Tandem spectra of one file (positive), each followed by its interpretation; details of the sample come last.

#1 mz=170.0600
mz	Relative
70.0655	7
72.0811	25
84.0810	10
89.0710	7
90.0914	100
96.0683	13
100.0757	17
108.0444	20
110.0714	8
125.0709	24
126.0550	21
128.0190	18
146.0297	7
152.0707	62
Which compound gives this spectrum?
Low-mass fragments fit 89.0710 C3H9N2O+, 72.0811 C4H10N+. No confident formula. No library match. Retention 18 s.

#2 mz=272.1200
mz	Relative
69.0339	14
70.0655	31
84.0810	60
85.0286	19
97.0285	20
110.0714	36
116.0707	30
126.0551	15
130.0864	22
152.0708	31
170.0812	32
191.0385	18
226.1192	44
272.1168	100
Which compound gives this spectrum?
Low-mass fragments fit 116.0707 C5H10NO2+, 85.0286 C4H5O2+, 84.0810 C5H10N+, 70.0655 C4H8N+, 69.0339 C4H5O+. Commonly read as 84.0810 (lysine or pipecolate immonium), 70.0655 (proline immonium), though other structures fit. No confident formula. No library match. Retention 19 s.

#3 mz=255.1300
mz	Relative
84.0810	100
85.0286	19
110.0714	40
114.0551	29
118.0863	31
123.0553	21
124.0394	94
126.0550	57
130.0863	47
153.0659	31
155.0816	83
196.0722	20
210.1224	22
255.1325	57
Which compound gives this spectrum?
Ion formula probably C10H20N2NaO4+. This ion alone may not settle the call. Estimated probability 0.63. Retention 19 s.
Annotated peaks: 255.1325 precursor | 155.0816 C7H11N2O2+ | 153.0659 C7H9N2O2+ | 130.0863 C6H12NO2+ | 126.0550 C6H8NO2+ | 124.0394 C6H6NO2+ | 123.0553 C6H7N2O+ | 118.0863 C5H12NO2+ | 114.0551 C5H8NO2+ | 85.0286 C4H5O2+ | 84.0810 C5H10N+

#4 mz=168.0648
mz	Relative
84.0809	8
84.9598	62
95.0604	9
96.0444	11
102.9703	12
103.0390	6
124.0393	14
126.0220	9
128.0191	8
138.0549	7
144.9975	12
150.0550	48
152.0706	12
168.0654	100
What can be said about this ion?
Composition C8H10NO3+; not identified further. Retention 20 s.

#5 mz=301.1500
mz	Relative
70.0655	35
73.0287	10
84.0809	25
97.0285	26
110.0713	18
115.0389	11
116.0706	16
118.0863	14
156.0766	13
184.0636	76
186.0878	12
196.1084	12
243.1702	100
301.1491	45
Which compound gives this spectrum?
Ion formula probably C12H21N4O5+. Estimated probability 0.69. Retention 20 s.
Annotated peaks: 301.1491 precursor | 196.1084 C9H14N3O2+ | 186.0878 C7H12N3O3+ | 184.0636 C11H8N2O+• | 156.0766 C6H10N3O2+ | 118.0863 C5H12NO2+ | 116.0706 C5H10NO2+ | 115.0389 C5H7O3+ | 110.0713 C5H8N3+ | 97.0285 C5H5O2+ | 84.0809 C5H10N+ | 73.0287 C3H5O2+ | 70.0655 C4H8N+

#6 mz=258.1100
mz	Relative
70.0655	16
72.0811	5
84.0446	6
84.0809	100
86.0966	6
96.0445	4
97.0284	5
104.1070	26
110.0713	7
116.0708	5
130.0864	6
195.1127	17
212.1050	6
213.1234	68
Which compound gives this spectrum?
Low-mass fragments fit 104.1070 C5H14NO+, 86.0966 C5H12N+, 84.0809 C5H10N+, 84.0446 C4H6NO+, 70.0655 C4H8N+. Commonly read as 104.1070 (choline), 84.0809 (lysine or pipecolate immonium), 70.0655 (proline immonium), though other structures fit. No confident formula. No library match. Retention 20 s.

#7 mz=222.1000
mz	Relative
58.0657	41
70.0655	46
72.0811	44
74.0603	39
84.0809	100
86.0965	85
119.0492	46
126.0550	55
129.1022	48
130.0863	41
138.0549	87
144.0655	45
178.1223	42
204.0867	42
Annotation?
Low-mass fragments fit 86.0965 C5H12N+, 84.0809 C5H10N+, 74.0603 C3H8NO+, 72.0811 C4H10N+, 70.0655 C4H8N+, 58.0657 C3H8N+. Commonly read as 86.0965 (leucine or isoleucine immonium), 84.0809 (lysine or pipecolate immonium), 70.0655 (proline immonium), though other structures fit. No confident formula. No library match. Retention 21 s.

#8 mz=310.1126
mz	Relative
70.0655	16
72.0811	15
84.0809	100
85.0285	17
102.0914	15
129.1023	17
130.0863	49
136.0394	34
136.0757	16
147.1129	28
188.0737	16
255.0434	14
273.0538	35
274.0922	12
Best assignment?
Ion C11H20NO9+, likely [M+H]+ of C11H19NO9; structure open. This scan alone may not settle the call. Estimated probability 0.84. Retention 21 s.
Structure candidates for C11H19NO9 [M+H]+, most likely first: N-acetylneuraminate, CC(=O)NC1C(O)CC(O)(C(=O)O)OC1C(O)C(O)CO: 0.09 | Aceneuramic acid, CC(=O)NC(C(O)CC(=O)C(=O)O)C(O)C(O)C(O)CO: 0.07 | CC(=O)NC1C(C(=O)O)OC(C(O)C(O)CO)C(O)C1O: 0.03 | something else: 0.81
Annotated peaks: 274.0922 C11H16NO7+ loss of 2 H2O | 136.0757 C8H10NO+ | 136.0394 C7H6NO2+ | 130.0863 C6H12NO2+ | 102.0914 C5H12NO+ | 85.0285 C4H5O2+ | 84.0809 C5H10N+ | 72.0811 C4H10N+ | 70.0655 C4H8N+

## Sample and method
Organism or sample type: Mus musculus
MS platform: Q Exactive
Preparation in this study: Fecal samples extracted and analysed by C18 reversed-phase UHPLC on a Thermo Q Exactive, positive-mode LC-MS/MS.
Medium: regular chow diet
Latitude and longitude as deposited: 42.06 N, 87.67 W
Material: feces
Strain: C57BL/6N
Method: C18 RP UHPLC, Q Exactive, positive mode
Treatment: sleep disruption
Time: day 2 of sleep disruption
Data set: ONR MouseStudy
Tags: Sleep Disruption
MassIVE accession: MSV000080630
